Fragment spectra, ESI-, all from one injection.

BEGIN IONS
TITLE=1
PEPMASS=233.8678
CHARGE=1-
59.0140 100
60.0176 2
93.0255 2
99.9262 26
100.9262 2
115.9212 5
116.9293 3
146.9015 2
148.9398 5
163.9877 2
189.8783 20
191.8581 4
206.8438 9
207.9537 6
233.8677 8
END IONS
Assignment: Likely inorganic or metal-containing ion. (p = 0.80). Elutes at 443 s. Collision energy 40.

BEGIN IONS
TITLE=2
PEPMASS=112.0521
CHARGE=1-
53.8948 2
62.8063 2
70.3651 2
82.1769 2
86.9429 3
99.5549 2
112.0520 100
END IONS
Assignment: The ion is C4H6N3O-. A better scan would help confirm this. Elutes at 440 s. Collision energy 40.

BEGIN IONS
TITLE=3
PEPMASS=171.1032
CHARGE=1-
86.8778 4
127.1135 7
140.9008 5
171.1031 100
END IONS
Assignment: Mass differences fit CO2 to 127.1135. The ion is C9H15O3-. Elutes at 445 s. Collision energy 40.

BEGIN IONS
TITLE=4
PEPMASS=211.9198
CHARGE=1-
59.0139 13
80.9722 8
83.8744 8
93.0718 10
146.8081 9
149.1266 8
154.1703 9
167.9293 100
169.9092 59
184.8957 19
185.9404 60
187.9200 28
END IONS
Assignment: Likely inorganic or metal-containing ion. (p = 0.80). Elutes at 443 s. Collision energy 40.

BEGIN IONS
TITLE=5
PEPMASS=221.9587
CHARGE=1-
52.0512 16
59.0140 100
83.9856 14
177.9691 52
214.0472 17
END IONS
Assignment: Mass differences fit CO2 to 177.9691. Elutes at 445 s. Collision energy 40.

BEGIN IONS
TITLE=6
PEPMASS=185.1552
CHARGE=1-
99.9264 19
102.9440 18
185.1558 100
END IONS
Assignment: Ion formula probably C11H21O2-. A better scan would help confirm this. The spectrum may be mixed. Elutes at 446 s. Collision energy 40.

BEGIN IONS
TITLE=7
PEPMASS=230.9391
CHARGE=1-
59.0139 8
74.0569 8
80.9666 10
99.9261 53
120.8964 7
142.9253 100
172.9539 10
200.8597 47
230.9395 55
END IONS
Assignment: Likely inorganic or metal-containing ion. (p = 0.80) The spectrum may be mixed. Elutes at 444 s. Collision energy 40.

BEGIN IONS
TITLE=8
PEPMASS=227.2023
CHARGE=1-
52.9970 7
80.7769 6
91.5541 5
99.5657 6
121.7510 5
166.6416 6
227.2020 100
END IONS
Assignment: Ion formula probably C14H27O2-. A better scan would help confirm this. Elutes at 440 s. Collision energy 40.

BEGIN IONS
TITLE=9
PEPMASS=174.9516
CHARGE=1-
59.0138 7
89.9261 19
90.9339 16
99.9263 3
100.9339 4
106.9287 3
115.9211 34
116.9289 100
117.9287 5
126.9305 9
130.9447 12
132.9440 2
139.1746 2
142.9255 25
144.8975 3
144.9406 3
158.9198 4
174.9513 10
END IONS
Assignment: Likely inorganic or metal-containing ion. (p = 0.80) The spectrum may be mixed. Elutes at 441 s. Collision energy 40.

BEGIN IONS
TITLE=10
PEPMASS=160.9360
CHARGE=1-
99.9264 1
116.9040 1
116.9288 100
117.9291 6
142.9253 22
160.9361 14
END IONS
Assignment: Likely inorganic or metal-containing ion. (p = 0.80). Elutes at 439 s. Collision energy 40.

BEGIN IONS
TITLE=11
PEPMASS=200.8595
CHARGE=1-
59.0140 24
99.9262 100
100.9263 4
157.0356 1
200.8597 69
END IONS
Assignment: Likely inorganic or metal-containing ion. A better scan would help confirm this. (p = 0.78). Elutes at 448 s. Collision energy 40.

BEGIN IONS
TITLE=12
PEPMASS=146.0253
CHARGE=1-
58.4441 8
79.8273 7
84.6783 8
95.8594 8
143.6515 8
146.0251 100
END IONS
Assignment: Ion formula probably C8H4NO2-. A better scan would help confirm this. Elutes at 443 s. Collision energy 40.

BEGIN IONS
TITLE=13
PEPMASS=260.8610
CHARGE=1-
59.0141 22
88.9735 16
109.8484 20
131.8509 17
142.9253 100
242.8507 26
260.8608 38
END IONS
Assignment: Likely inorganic or metal-containing ion. (p = 0.65). Elutes at 448 s. Collision energy 40.

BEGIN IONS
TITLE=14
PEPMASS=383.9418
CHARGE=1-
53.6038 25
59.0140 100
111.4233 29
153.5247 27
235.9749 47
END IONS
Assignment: Likely inorganic or metal-containing ion. A better scan would help confirm this. (p = 0.78). Elutes at 443 s. Collision energy 40.

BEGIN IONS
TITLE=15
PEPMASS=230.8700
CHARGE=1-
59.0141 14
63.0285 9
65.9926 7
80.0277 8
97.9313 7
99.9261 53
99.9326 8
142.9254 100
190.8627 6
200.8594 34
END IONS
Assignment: Likely inorganic or metal-containing ion. (p = 0.80). Elutes at 441 s. Collision energy 40.

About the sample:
Species: Mus musculus
MS platform: Thermo Q Exactive HF hybrid Orbitrap
Sample metadata: material: anterior cingulate cortex; genotype: Shank3b knockout; treatment: KO; chromatography: Reversed phase; Thermo Hypersil GOLD aQ (100 x 2.1mm,1.9um); sample source: Anterior Cingulate Cortex
Study: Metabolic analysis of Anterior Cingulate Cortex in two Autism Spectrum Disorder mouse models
